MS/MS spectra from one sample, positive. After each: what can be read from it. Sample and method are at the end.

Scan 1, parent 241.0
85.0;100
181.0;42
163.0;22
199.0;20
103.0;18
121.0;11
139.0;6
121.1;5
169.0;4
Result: Reads as inorganic or metal-containing ion. Estimated probability 0.80. tR 117 s.

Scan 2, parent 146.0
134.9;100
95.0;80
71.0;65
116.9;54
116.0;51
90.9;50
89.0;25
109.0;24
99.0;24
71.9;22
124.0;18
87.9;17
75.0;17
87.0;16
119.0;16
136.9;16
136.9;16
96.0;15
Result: Reads as inorganic or metal-containing ion. Estimated probability 0.80. tR 121 s.

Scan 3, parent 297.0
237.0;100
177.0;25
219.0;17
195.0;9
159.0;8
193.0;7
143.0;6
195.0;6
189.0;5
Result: Reads as inorganic or metal-containing ion. Estimated probability 0.80. tR 122 s.

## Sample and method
MS platform: Maxis II HD Bruker q-TOF
Preparation in this study: Pooled natural product standards from 96-well plates; single LC method for both polarities; Maxis II HD Bruker q-TOF, positive ESI, data-dependent MS/MS.
Study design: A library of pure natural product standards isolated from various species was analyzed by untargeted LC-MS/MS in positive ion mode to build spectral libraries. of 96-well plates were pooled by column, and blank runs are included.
Run type: standard
Dataset: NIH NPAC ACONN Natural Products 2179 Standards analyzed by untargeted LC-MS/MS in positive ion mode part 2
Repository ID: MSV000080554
